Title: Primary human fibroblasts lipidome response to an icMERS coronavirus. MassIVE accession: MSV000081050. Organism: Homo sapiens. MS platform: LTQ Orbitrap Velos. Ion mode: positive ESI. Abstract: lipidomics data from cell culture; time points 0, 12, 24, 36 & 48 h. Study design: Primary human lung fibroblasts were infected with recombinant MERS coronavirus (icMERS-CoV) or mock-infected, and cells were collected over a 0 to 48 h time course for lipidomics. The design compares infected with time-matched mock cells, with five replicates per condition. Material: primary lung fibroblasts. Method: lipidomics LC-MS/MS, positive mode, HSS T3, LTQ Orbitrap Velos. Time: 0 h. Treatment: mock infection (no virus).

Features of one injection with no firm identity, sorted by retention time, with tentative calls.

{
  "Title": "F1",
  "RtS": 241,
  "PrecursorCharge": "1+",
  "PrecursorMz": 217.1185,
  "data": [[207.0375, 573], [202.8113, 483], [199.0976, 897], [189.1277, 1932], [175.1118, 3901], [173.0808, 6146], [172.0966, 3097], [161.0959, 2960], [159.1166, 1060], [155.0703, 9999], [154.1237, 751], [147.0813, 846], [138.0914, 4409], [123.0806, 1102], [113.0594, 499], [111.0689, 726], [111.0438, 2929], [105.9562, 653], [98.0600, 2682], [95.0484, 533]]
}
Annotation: Mass differences fit CH3NO to 172.0966. By mass alone: 173.0808 C8H13O4+, 172.0966 C8H14NO3+, 155.0703 C8H11O3+, 138.0914 C8H12NO+, 123.0806 C8H11O+, 111.0438 C6H7O2+, 98.0600 C5H8NO+. Formula candidates: C9H17N2O4+ 0.44.

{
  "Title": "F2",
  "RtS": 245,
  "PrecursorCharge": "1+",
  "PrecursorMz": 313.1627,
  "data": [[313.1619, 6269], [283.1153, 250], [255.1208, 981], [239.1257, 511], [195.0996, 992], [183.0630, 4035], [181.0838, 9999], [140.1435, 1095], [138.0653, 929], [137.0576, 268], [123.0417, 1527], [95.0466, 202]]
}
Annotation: Ion C14H26NaO6+, likely [M+Na]+ of C14H26O6; structure open. (p = 0.88).
Peak formulas, by exact mass: m/z 123.0417 C5H8NaO2+; m/z 181.0838 C8H14NaO3+; m/z 183.0630 C7H12NaO4+; m/z 195.0996 C9H16NaO3+; m/z 239.1257 C11H20NaO4+ loss of C3H6O2; m/z 255.1208 C11H20NaO5+ loss of C3H6O; m/z 313.1619 C14H26NaO6+ (precursor)

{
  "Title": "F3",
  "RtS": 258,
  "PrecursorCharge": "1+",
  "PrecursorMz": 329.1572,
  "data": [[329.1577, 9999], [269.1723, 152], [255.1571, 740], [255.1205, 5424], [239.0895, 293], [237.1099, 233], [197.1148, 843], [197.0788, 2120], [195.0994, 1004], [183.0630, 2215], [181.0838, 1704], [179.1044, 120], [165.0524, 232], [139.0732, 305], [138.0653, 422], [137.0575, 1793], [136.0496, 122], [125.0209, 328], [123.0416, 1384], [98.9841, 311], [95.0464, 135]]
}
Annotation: Mass differences fit C2H2O3 to 255.1571, C5H8O4 to 197.1148. Formula candidates: C14H26NaO7+ 0.19.

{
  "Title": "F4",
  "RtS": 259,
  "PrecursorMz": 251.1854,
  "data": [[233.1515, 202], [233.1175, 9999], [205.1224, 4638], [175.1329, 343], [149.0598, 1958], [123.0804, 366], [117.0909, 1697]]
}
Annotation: Tentative composition C12H27O5+. Some main peaks are unassigned, so the spectrum may be mixed.

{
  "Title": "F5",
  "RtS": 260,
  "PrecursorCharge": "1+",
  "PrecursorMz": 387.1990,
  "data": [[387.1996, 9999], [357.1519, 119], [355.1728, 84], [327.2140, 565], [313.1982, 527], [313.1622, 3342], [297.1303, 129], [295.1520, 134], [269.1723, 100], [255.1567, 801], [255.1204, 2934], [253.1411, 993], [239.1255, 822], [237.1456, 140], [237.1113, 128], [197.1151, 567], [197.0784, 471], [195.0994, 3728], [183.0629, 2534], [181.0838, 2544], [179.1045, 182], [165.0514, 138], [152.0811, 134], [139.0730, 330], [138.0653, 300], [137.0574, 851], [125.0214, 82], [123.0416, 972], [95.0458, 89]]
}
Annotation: Ion C17H32NaO8+, likely [M+Na]+ of C17H32O8; structure open. (p = 0.86).
Peak formulas, by exact mass: m/z 123.0416 C5H8NaO2+; m/z 137.0574 C6H10NaO2+; m/z 139.0730 C6H12NaO2+; m/z 179.1045 C9H16NaO2+; m/z 181.0838 C8H14NaO3+; m/z 183.0629 C7H12NaO4+; m/z 195.0994 C9H16NaO3+; m/z 197.0784 C8H14NaO4+; m/z 197.1151 C9H18NaO3+; m/z 239.1255 C11H20NaO4+; m/z 253.1411 C12H22NaO4+; m/z 255.1204 C11H20NaO5+; m/z 255.1567 C12H24NaO4+; m/z 313.1622 C14H26NaO6+ loss of C3H6O2; m/z 313.1982 C15H30NaO5+ loss of C2H2O3; m/z 387.1996 C17H32NaO8+ (precursor)

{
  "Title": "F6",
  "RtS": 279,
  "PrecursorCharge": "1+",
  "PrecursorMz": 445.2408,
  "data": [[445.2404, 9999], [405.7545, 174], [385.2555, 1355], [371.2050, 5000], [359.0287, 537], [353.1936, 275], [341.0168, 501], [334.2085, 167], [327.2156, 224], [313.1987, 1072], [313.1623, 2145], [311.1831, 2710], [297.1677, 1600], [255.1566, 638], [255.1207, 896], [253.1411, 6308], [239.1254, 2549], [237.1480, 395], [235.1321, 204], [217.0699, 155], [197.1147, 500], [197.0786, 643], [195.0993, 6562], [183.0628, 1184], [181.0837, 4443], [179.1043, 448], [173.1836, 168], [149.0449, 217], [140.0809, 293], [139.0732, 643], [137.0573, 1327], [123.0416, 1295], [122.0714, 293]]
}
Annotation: Tentative composition C20H38NaO9+. (p = 0.69).
Peak formulas, by exact mass: m/z 123.0416 C5H8NaO2+; m/z 137.0573 C6H10NaO2+; m/z 139.0732 C6H12NaO2+; m/z 179.1043 C9H16NaO2+; m/z 181.0837 C8H14NaO3+; m/z 183.0628 C7H12NaO4+; m/z 195.0993 C9H16NaO3+; m/z 197.0786 C8H14NaO4+; m/z 197.1147 C9H18NaO3+; m/z 237.1480 C14H21O3+; m/z 239.1254 C11H20NaO4+; m/z 253.1411 C12H22NaO4+; m/z 255.1207 C11H20NaO5+; m/z 255.1566 C12H24NaO4+; m/z 297.1677 C14H26NaO5+; m/z 311.1831 C15H28NaO5+; m/z 313.1623 C14H26NaO6+; m/z 313.1987 C15H30NaO5+; m/z 353.1936 C17H30NaO6+ loss of C3H8O3; m/z 445.2404 C20H38NaO9+ (precursor)

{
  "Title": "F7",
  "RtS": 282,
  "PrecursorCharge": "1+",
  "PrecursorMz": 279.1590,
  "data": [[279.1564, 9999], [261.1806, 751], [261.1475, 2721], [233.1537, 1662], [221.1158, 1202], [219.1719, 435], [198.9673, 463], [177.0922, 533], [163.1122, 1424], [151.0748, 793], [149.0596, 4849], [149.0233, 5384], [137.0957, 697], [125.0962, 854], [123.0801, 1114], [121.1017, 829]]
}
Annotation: Ion C16H23O4+, likely [M+H]+ of C16H22O4; structure open. This scan alone may not settle the call. (p = 0.80).
Peak formulas, by exact mass: m/z 121.1017 C9H13+; m/z 123.0801 C8H11O+; m/z 125.0962 C8H13O+; m/z 137.0957 C9H13O+; m/z 149.0233 C8H5O3+; m/z 149.0596 C9H9O2+; m/z 151.0748 C9H11O2+; m/z 163.1122 C11H15O+; m/z 233.1537 C15H21O2+ loss of CH2O2; m/z 261.1475 C16H21O3+ loss of H2O; m/z 279.1564 C16H23O4+ (precursor)

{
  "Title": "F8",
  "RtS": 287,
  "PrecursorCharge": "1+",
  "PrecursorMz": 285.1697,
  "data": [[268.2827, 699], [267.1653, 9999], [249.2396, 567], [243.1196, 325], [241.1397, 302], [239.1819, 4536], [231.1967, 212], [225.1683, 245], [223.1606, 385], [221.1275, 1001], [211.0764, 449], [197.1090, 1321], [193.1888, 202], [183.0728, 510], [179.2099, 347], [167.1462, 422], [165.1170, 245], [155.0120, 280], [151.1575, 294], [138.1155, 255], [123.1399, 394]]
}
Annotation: Tentative composition C15H25O5+. This scan alone may not settle the call. Some main peaks are unassigned, so the spectrum may be mixed.
